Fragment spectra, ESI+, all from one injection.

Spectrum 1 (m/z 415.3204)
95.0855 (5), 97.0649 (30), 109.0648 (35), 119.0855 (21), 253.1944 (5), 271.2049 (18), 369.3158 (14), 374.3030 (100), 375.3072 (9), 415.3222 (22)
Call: Ion formula probably C27H43O3+. Likely class: Steroids and steroid derivatives. Elutes at 7.5 min.
Ranked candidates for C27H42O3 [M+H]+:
Delta4-dafachronate, CC(CCCC(C)C1CCC2C3CCC4=CC(=O)CCC4(C)C3CCC12C)C(=O)O, p=0.25
CCCCC(C)C1CC2=CC(=O)CCC2(C)C2CCC3(C)C(OC(C)=O)CCC3C12, p=0.05
CC(C)CCCC(C(=O)O)C1CCC2C3CCC4=CC(=O)CCC4(C)C3CCC12C (in silico), p=0.04
something else, p=0.66
Peaks:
95.0855: C7H11+
97.0649: C6H9O+
109.0648: C7H9O+
119.0855: C9H11+
253.1944: C19H25+
271.2049: C19H27O+
369.3158: C26H41O+ (loss of CH2O2)
415.3222: C27H43O3+ (precursor)

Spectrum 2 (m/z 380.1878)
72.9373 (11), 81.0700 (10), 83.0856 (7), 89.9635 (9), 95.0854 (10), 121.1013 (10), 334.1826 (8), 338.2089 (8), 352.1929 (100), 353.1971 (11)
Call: Candidate ion formulas, none certain: C20H30NO4S+ (64% of fragment height). Precursor loses CO to 352.1929. Small ions: 121.1013 C9H13+, 95.0854 C7H11+, 83.0856 C6H11+, 81.0700 C6H9+. Elutes at 7.3 min.

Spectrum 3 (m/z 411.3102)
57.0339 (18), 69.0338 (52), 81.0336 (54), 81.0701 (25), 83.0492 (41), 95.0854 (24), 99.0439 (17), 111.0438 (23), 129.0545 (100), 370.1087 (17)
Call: [M+H-H2O]+ of C24H44O6; a weak lead is Sorbitan monooleate, CCCCCCCCC=CCCCCCCCC(=O)OCC(O)C1OCC(O)C1O or something close to it. Elutes at 7.6 min.
Ranked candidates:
Sorbitan monooleate, CCCCCCCCC=CCCCCCCCC(=O)OCC(O)C1OCC(O)C1O as [M+H-H2O]+, p=0.42
CCCCCCCCC=CCCCCCCCC(=O)OC1COC2C(O)COC12 as [M+H]+, p=0.22
CCCCCCCCC=CCCCCCCCC(=O)OC(CO)C1OCC(O)C1O as [M+H-H2O]+, p=0.05
something else, p=0.31
Peaks:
57.0339: C3H5O+
69.0338: C4H5O+
81.0336: C5H5O+
81.0701: C6H9+
83.0492: C5H7O+
95.0854: C7H11+
99.0439: C5H7O2+
111.0438: C6H7O2+
129.0545: C6H9O3+

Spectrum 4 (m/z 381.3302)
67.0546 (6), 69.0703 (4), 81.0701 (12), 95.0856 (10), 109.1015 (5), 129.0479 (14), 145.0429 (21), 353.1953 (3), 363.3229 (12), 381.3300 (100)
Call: Small ions: 109.1015 C8H13+, 95.0856 C7H11+, 81.0701 C6H9+, 69.0703 C5H9+, 67.0546 C5H7+. Elutes at 7.5 min.

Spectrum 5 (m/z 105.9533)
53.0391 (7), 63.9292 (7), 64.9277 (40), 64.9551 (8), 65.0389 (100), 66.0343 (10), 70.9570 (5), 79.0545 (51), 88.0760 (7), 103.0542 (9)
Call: Reads as inorganic or metal-containing ion. This scan alone may not settle the call. Elutes at 7.4 min.

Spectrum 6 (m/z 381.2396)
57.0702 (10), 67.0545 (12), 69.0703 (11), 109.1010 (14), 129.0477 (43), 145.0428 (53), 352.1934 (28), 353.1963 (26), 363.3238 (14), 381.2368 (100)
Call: Ion formula probably C23H34NaO3+. This ion alone may not settle the call. Elutes at 7.4 min.

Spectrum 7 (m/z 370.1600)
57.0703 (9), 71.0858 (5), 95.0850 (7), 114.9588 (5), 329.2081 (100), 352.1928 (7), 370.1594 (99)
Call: Small ions: 95.0850 C7H11+, 57.0703 C4H9+. Elutes at 7.4 min.

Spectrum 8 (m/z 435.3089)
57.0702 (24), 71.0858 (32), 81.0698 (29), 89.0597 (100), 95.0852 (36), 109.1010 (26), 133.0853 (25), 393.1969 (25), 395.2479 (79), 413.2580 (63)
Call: Small ions: 109.1010 C8H13+, 95.0852 C7H11+, 89.0597 C4H9O2+, 81.0698 C6H9+, 71.0858 C5H11+, 57.0702 C4H9+. Possible markers: 89.0597 (polyethylene glycol unit). Elutes at 7.6 min.

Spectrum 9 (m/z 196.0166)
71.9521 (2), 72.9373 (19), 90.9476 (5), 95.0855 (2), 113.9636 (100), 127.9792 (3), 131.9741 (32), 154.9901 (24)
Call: Reads as inorganic or metal-containing ion. Elutes at 7.3 min.

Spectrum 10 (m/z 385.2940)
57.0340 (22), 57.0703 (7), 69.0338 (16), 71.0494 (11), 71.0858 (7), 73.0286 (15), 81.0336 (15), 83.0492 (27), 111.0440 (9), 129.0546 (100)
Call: [M+H-H2O]+ of C22H42O6; a weak lead is Span 40, CCCCCCCCCCCCCCCC(=O)OCC(O)C1OCC(O)C1O or something close to it. Likely class: Fatty Acyls. Elutes at 7.4 min.
Ranked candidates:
Span 40, CCCCCCCCCCCCCCCC(=O)OCC(O)C1OCC(O)C1O as [M+H-H2O]+, p=0.62
CCCCCCCCCCCCCCCC(=O)OC1COC2C(O)COC12 as [M+H]+, p=0.18
something else, p=0.20
Peaks:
57.0340: C3H5O+
57.0703: C4H9+
69.0338: C4H5O+
71.0494: C4H7O+
71.0858: C5H11+
73.0286: C3H5O2+
81.0336: C5H5O+
83.0492: C5H7O+
111.0440: C6H7O2+
129.0546: C6H9O3+

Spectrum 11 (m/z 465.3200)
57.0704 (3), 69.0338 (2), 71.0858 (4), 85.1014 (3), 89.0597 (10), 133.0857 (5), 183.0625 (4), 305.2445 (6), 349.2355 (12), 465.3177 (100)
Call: Ion formula probably C25H46NaO6+. This scan alone may not settle the call. Elutes at 7.5 min.
Peaks:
57.0704: C4H9+
69.0338: C4H5O+
71.0858: C5H11+
85.1014: C6H13+
183.0625: C7H12NaO4+
305.2445: C18H34NaO2+
349.2355: C19H34NaO4+
465.3177: C25H46NaO6+ (precursor)

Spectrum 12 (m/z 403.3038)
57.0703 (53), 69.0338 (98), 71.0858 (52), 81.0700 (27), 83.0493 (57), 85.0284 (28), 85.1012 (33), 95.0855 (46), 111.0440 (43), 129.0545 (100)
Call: [M+H]+ of C22H42O6; a weak lead is Span 40, CCCCCCCCCCCCCCCC(=O)OCC(O)C1OCC(O)C1O or something close to it. Likely class: Fatty Acyls. Elutes at 7.3 min.
Ranked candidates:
Span 40, CCCCCCCCCCCCCCCC(=O)OCC(O)C1OCC(O)C1O as [M+H]+, p=0.66
CCCCCCCCCCCCCCCC(=O)OC(C(O)CO)C(O)C(O)CO as [M+H-H2O]+, p=0.07
CCCCCCCCCCCCCCCC(=O)OC(CO)C(O)C(O)C(O)CO as [M+H-H2O]+, p=0.06
2,3,4,5,6-pentahydroxyhexyl hexadecanoate, CCCCCCCCCCCCCCCC(=O)OCC(O)C(O)C(O)C(O)CO as [M+H-H2O]+, p=0.05
CCCCCCCCCCCCCCCC(=O)OC(CO)C1OCC(O)C1O as [M+H]+, p=0.04
something else, p=0.12
Peaks:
57.0703: C4H9+
69.0338: C4H5O+
71.0858: C5H11+
81.0700: C6H9+
83.0493: C5H7O+
85.0284: C4H5O2+
85.1012: C6H13+
95.0855: C7H11+
111.0440: C6H7O2+
129.0545: C6H9O3+

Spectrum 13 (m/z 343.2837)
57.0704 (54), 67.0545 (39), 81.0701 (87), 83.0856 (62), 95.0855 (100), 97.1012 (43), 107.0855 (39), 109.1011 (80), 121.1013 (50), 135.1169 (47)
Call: [M+H]+ of C20H38O4; a weak lead is Eicosanedioic acid, O=C(O)CCCCCCCCCCCCCCCCCCC(=O)O or something close to it. Elutes at 7.3 min.
Ranked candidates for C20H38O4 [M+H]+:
Eicosanedioic acid, O=C(O)CCCCCCCCCCCCCCCCCCC(=O)O, p=0.42
something else, p=0.58
Peaks:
57.0704: C4H9+
67.0545: C5H7+
81.0701: C6H9+
83.0856: C6H11+
95.0855: C7H11+
97.1012: C7H13+
107.0855: C8H11+
109.1011: C8H13+
121.1013: C9H13+
135.1169: C10H15+

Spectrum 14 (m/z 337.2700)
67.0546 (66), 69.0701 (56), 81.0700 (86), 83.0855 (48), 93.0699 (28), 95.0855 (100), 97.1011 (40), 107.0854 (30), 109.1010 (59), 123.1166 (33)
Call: Small ions: 123.1166 C9H15+, 109.1010 C8H13+, 107.0854 C8H11+, 97.1011 C7H13+, 95.0855 C7H11+, 93.0699 C7H9+, 83.0855 C6H11+, 81.0700 C6H9+, 69.0701 C5H9+, 67.0546 C5H7+. Elutes at 7.4 min.

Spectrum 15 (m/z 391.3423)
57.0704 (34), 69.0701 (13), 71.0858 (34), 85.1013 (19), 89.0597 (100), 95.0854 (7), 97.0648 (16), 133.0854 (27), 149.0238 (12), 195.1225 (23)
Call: [M+H]+ of C22H46O5; a weak lead is 2-[2-[2-(2-tetradecoxyethoxy)ethoxy]ethoxy]ethanol, CCCCCCCCCCCCCCOCCOCCOCCOCCO or something close to it. Likely class: Organooxygen compounds. Elutes at 7.5 min.
Ranked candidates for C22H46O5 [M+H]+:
2-[2-[2-(2-tetradecoxyethoxy)ethoxy]ethoxy]ethanol, CCCCCCCCCCCCCCOCCOCCOCCOCCO, p=0.63
something else, p=0.37
Peaks:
57.0704: C4H9+
69.0701: C5H9+
71.0858: C5H11+
85.1013: C6H13+
95.0854: C7H11+
97.0648: C6H9O+
195.1225: C8H19O5+

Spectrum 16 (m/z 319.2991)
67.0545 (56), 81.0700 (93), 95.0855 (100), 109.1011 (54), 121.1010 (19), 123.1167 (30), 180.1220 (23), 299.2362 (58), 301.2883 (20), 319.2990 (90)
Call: Ion C22H39O+, likely [M+H-H2O]+ of C22H40O2; structure open. Likely class: Fatty Acyls. Elutes at 7.3 min.
Peaks:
67.0545: C5H7+
81.0700: C6H9+
95.0855: C7H11+
109.1011: C8H13+
121.1010: C9H13+
123.1167: C9H15+
301.2883: C22H37+ (loss of H2O)
319.2990: C22H39O+ (precursor)

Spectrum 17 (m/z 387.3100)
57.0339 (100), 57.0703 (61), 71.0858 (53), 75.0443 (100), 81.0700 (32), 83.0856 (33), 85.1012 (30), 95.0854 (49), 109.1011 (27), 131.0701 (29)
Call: Ion C22H43O5+, likely [M+H]+ of C22H42O5; structure open. Likely class: Glycerolipids. Elutes at 7.3 min.
Peaks:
57.0339: C3H5O+
57.0703: C4H9+
71.0858: C5H11+
75.0443: C3H7O2+
81.0700: C6H9+
83.0856: C6H11+
85.1012: C6H13+
95.0854: C7H11+
109.1011: C8H13+
131.0701: C6H11O3+

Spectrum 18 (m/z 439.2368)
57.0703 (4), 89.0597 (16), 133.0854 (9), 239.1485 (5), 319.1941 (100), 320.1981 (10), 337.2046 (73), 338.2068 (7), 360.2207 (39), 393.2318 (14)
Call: Candidate ion formulas, none certain: C21H35N4O4S+ (94% of fragment height). Precursor loses CH2O2 to 393.2318. Small ions: 89.0597 C4H9O2+. Possible markers: 89.0597 (polyethylene glycol unit). Elutes at 7.5 min.

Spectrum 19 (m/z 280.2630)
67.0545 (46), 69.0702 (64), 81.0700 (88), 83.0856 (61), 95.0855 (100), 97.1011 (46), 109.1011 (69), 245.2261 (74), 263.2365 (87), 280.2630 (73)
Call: Ion formula C18H34NO+; adduct and structure open. Likely class: Fatty Acyls. Elutes at 7.3 min.
Peaks:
67.0545: C5H7+
69.0702: C5H9+
81.0700: C6H9+
83.0856: C6H11+
95.0855: C7H11+
97.1011: C7H13+
109.1011: C8H13+
245.2261: C18H29+ (loss of H2O + NH3)
263.2365: C18H31O+ (loss of NH3)
280.2630: C18H34NO+ (precursor)

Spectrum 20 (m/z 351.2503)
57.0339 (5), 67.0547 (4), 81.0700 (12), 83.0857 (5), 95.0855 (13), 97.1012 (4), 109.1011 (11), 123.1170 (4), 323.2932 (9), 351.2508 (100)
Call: Ion formula probably C19H36NaO4+. Elutes at 7.3 min.
Peaks:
57.0339: C3H5O+
67.0547: C5H7+
81.0700: C6H9+
83.0857: C6H11+
95.0855: C7H11+
97.1012: C7H13+
109.1011: C8H13+
123.1170: C9H15+
351.2508: C19H36NaO4+ (precursor)

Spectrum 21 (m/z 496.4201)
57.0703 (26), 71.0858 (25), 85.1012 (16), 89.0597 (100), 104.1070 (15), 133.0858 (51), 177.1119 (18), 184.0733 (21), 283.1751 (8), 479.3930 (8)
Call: [M+NH4]+ of C26H54O7; a weak lead is 3,6,9,12,15,18-Hexaoxadotriacontan-1-ol, CCCCCCCCCCCCCCOCCOCCOCCOCCOCCOCCO or something close to it. Likely class: Organooxygen compounds. Elutes at 7.6 min.
Ranked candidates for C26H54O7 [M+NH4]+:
3,6,9,12,15,18-Hexaoxadotriacontan-1-ol, CCCCCCCCCCCCCCOCCOCCOCCOCCOCCOCCO, p=0.57
something else, p=0.43
Peaks:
57.0703: C4H9+
71.0858: C5H11+
85.1012: C6H13+
283.1751: C12H27O7+
479.3930: C26H55O7+ (loss of NH3)

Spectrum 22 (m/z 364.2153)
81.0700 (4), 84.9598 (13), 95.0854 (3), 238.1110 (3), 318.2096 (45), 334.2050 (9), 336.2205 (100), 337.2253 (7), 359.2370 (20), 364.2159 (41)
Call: Candidate ion formulas, none certain: C17H34NO5S+ (66% of fragment height). Top candidate: [M+H]+ of C17H33NO5S. Under C17H34NO5S+: peaks explained: 336.2205 C16H34NO4S+, 334.2050 C16H32NO4S+, 318.2096 C16H32NO3S+. Precursor loses CO to 336.2205, CH2O2 to 318.2096. Elutes at 7.3 min.

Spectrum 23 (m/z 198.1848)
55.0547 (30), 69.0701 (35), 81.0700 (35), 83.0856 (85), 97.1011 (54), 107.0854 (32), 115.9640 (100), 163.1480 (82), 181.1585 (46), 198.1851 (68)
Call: Ion formula C12H24NO+; adduct and structure open. Likely class: Fatty Acyls. Elutes at 7.3 min.
Peaks:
55.0547: C4H7+
69.0701: C5H9+
81.0700: C6H9+
83.0856: C6H11+
97.1011: C7H13+
107.0854: C8H11+ (loss of C4H13NO)
163.1480: C12H19+ (loss of H2O + NH3)
181.1585: C12H21O+ (loss of NH3)
198.1851: C12H24NO+ (precursor)

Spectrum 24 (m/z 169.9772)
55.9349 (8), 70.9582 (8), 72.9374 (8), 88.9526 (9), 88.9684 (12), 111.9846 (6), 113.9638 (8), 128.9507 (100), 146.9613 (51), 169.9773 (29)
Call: Reads as inorganic or metal-containing ion. Elutes at 7.5 min.

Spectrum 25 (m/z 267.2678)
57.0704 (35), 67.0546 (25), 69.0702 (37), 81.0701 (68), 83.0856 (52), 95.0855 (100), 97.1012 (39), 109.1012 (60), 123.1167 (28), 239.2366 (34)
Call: Ion formula C18H35O+; adduct and structure open. Likely class: Fatty Acyls. Elutes at 7.3 min.
Peaks:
57.0704: C4H9+
67.0546: C5H7+
69.0702: C5H9+
81.0701: C6H9+
83.0856: C6H11+
95.0855: C7H11+
97.1012: C7H13+
109.1012: C8H13+
123.1167: C9H15+
239.2366: C16H31O+ (loss of C2H4)

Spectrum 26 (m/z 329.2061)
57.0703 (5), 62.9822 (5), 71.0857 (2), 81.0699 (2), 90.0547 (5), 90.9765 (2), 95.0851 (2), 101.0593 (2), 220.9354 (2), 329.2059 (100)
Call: Small ions: 95.0851 C7H11+, 90.0547 C3H8NO2+, 81.0699 C6H9+, 71.0857 C5H11+, 57.0703 C4H9+. Elutes at 7.5 min.

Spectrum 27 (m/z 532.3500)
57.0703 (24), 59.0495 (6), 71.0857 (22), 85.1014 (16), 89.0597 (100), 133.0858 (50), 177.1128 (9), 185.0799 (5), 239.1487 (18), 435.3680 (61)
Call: [M+NH4]+ of C24H50O9S; a weak lead is CCCCCCCCCCCCCCOCCOCCOCCOCCOCCOS(=O)(=O)O or something close to it. Likely class: Organic sulfuric acids and derivatives. Elutes at 7.5 min.
Ranked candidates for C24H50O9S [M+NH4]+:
CCCCCCCCCCCCCCOCCOCCOCCOCCOCCOS(=O)(=O)O, p=0.68
something else, p=0.32
Peaks:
57.0703: C4H9+
59.0495: C3H7O+
71.0857: C5H11+
85.1014: C6H13+
89.0597: C4H9O2+
133.0858: C6H13O3+
177.1128: C8H17O4+
185.0799: C9H13O4+
239.1487: C10H23O6+
435.3680: C24H51O6+ (loss of H3NO3S)

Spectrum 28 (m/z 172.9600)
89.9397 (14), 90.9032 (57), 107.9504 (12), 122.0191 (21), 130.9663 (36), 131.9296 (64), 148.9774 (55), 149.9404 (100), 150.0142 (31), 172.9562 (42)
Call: Reads as inorganic or metal-containing ion. Elutes at 7.3 min.

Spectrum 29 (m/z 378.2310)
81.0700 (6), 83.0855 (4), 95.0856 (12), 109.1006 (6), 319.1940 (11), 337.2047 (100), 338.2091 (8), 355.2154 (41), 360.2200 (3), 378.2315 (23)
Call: Small ions: 109.1006 C8H13+, 95.0856 C7H11+, 81.0700 C6H9+. Elutes at 7.5 min.

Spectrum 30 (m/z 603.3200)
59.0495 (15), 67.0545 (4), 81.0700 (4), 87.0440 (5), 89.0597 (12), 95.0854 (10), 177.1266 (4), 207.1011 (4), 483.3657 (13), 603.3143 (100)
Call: Small ions: 95.0854 C7H11+, 89.0597 C4H9O2+, 87.0440 C4H7O2+, 81.0700 C6H9+, 67.0545 C5H7+, 59.0495 C3H7O+. Possible markers: 89.0597 (polyethylene glycol unit). Elutes at 7.5 min.

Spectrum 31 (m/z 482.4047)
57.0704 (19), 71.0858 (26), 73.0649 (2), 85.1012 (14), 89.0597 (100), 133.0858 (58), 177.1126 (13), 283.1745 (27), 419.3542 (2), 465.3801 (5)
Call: Ion C25H56NO7+, likely [M+NH4]+ of C25H52O7; structure open. Likely class: Organooxygen compounds. Elutes at 7.4 min.
Ranked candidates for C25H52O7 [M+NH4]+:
CCCCCCCCCCCCCOCCOCCOCCOCCOCCOCCO, p=0.28
CCCCCCCCCCCC(C)OCCOCCOCCOCCOCCOCCO (in silico), p=0.06
something else, p=0.66
Peaks:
57.0704: C4H9+
71.0858: C5H11+
85.1012: C6H13+
283.1745: C12H27O7+
465.3801: C25H53O7+ (loss of NH3)

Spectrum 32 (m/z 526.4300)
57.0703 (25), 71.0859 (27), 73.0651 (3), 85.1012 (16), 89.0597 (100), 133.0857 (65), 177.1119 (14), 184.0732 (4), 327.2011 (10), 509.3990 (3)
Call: [M+NH4]+ of C27H56O8; a weak lead is CCCCCCCCCCCCCOCCOCCOCCOCCOCCOCCOCCO or something close to it. Likely class: Organooxygen compounds. Elutes at 7.4 min.
Ranked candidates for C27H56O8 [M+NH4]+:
CCCCCCCCCCCCCOCCOCCOCCOCCOCCOCCOCCO, p=0.70
CC(C)CCCCCCCCCCOCCOCCOCCOCCOCCOCCOCCO, p=0.04
something else, p=0.26
Peaks:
57.0703: C4H9+
71.0859: C5H11+
85.1012: C6H13+
327.2011: C14H31O8+

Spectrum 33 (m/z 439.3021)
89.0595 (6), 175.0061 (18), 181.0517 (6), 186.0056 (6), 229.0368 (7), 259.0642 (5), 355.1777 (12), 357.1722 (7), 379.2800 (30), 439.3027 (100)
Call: Ion C23H44NaO6+, likely [M+Na]+ of C23H44O6; structure open. Elutes at 7.4 min.

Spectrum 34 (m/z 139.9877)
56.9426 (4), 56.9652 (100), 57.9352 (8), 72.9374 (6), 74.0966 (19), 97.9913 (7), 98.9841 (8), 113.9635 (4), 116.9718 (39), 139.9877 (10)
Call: Reads as inorganic or metal-containing ion. Elutes at 7.4 min.

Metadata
Species: Mus musculus
Acquired on: Q Exactive
Extract: methanol-water (4:1)
Method: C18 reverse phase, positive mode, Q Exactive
Treatment: control (no sleep deprivation)
Material: serum
Health: healthy
Strain: C57BL/6N
Study: ONR Primary - plasma
